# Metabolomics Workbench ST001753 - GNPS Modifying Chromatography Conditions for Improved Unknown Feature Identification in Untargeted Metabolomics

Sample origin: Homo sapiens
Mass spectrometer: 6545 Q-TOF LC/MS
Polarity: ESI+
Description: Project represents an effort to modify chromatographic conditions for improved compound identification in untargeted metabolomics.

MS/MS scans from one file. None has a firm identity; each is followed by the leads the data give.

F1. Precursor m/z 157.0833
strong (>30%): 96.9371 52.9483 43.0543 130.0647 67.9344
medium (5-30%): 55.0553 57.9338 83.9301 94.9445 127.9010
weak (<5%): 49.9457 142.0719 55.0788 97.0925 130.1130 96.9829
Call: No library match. No confident formula. Small ions: 43.0543 C3H7+.

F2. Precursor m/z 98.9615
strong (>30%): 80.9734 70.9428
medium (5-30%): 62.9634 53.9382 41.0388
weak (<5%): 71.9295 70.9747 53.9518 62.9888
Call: Likely inorganic or metal-containing ion. Confidence 0.80.

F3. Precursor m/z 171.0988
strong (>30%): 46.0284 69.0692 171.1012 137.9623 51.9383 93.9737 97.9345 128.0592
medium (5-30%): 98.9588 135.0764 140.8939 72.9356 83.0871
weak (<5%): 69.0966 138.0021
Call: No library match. No confident formula. Mass differences fit 2 H2O to 135.0764.

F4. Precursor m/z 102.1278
strong (>30%): 58.0654 [C3H8N+] 102.1273 [C6H16N+ (precursor)] 46.0653 [C2H8N+] 74.0964 [C4H12N+]
medium (5-30%): 72.0806 [C4H10N+] 44.0495 [C2H6N+]
weak (<5%): 41.0384 [C3H5+] 73.0882 57.0708 46.0278 72.9366 84.0822 87.0672 43.0540 51.9387 84.9336
Call: [M+H]+ of C6H15N, probably Triethylamine, CCN(CC)CC. Likely class: Organonitrogen compounds. Confidence 0.80.
Ranked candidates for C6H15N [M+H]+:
  Triethylamine, CCN(CC)CC (80%)
  none of these (20%)

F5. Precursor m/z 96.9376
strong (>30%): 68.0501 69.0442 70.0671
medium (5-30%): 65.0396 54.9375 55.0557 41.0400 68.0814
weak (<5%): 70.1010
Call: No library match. No confident formula.

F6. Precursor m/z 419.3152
strong (>30%): 57.0699 [C4H9+] 149.0224 [C8H5O3+] 71.0853 [C5H11+] 85.1011 [C6H13+]
medium (5-30%): 80.0493 89.0606 400.8614 253.1302 330.0480 278.8047 81.0682 150.0272 43.0560 357.7939
weak (<5%): 201.1065 237.0714 64.9777 354.8220 369.8073 355.0680 234.2556 167.0315
Call: Tentative composition C26H43O4+. The call may need more than this one scan. Confidence 0.73.

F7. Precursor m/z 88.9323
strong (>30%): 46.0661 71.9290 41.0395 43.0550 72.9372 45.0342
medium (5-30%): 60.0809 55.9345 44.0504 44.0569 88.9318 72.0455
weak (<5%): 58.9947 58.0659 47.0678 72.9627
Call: Likely iron adduct ion: FeHO2+. Confidence 0.97.

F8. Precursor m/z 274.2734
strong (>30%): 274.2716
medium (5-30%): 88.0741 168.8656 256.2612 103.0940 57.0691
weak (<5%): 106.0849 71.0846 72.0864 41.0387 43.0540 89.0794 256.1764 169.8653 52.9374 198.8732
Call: Ion formula C16H36NO2+; adduct and structure open.

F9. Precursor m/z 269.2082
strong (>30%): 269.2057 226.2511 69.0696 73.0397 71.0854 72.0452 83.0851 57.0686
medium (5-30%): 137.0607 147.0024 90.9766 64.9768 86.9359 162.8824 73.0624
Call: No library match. No confident formula. Small ions: 71.0854 C5H11+, 69.0696 C5H9+.

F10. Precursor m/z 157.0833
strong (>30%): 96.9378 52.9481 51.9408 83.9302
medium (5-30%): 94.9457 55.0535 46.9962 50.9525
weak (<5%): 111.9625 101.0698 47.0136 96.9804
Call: Likely inorganic or metal-containing ion. Confidence 0.80.

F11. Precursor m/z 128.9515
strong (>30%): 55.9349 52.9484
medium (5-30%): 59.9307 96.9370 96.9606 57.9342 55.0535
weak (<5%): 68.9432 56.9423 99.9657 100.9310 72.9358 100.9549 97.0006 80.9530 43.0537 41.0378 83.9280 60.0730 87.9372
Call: Likely inorganic or metal-containing ion. Confidence 0.80.

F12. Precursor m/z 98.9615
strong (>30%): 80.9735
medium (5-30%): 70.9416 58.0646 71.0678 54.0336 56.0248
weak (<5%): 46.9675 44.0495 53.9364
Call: Likely inorganic or metal-containing ion. Confidence 0.80.

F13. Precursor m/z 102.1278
strong (>30%): 58.0653 [C3H8N+] 102.1273 [C6H16N+ (precursor)] 74.0963 [C4H12N+] 46.0652 [C2H8N+]
medium (5-30%): 41.0387 [C3H5+] 44.0496 [C2H6N+] 72.0811 [C4H10N+] 57.0699 [C4H9+] 74.0577 46.0291
weak (<5%): 43.0537 [C3H7+] 56.9349 57.9335 87.0689 67.9355 60.0432 73.0870 73.9284
Call: [M+H]+ of C6H15N, probably Triethylamine, CCN(CC)CC. Likely class: Organonitrogen compounds. Confidence 0.80.
Ranked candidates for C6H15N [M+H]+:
  Triethylamine, CCN(CC)CC (80%)
  none of these (20%)

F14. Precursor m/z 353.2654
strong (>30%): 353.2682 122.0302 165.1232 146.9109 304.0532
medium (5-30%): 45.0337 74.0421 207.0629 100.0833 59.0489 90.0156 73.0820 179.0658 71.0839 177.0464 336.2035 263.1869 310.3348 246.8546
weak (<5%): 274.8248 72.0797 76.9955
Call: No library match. No confident formula. Small ions: 72.0797 C4H10N+, 59.0489 C3H7O+, 45.0337 C2H5O+.

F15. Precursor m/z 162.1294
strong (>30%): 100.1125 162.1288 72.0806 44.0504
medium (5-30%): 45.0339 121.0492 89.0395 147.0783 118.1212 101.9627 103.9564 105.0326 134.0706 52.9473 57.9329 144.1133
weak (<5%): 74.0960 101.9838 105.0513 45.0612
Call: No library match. No confident formula. Small ions: 72.0806 C4H10N+, 44.0504 C2H6N+.

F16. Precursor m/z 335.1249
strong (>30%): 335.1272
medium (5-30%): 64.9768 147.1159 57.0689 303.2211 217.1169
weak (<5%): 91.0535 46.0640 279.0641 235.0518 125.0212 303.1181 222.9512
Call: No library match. No confident formula. Small ions: 147.1159 C11H15+, 91.0535 C7H7+, 57.0689 C4H9+, 46.0640 C2H8N+. Possible markers: 91.0535 (benzyl or tropylium).

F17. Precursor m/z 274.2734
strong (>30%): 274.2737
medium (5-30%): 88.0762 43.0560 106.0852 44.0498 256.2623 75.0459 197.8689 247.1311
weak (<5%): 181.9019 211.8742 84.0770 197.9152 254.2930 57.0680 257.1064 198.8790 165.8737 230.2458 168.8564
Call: Ion formula C16H36NO2+; adduct and structure open.

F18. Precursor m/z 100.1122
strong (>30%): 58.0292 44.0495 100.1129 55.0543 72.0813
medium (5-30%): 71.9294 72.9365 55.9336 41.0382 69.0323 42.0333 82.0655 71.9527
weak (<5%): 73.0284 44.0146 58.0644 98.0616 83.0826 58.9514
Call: Ion C6H14N+, likely [M+H]+ of C6H13N; structure open.

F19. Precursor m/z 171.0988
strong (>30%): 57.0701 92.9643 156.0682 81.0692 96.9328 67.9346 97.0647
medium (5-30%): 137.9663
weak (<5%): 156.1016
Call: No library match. No confident formula. Small ions: 57.0701 C4H9+.

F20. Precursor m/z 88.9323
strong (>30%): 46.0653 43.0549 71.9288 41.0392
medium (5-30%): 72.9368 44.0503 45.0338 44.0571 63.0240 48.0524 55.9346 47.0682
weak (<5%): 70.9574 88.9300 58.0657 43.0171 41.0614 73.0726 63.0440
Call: Likely iron adduct ion: FeHO2+. Confidence 0.97.

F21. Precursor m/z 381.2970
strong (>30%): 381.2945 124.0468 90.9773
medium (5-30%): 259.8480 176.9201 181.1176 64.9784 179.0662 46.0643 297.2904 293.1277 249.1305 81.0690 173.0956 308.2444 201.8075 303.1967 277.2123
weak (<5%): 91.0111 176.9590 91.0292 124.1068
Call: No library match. No confident formula. Small ions: 81.0690 C6H9+, 46.0643 C2H8N+.

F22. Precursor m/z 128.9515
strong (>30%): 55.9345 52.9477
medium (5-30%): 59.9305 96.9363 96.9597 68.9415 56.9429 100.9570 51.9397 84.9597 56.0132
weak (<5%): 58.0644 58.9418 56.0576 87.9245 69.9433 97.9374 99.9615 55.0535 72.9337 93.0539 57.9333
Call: Likely inorganic or metal-containing ion. Confidence 0.80.
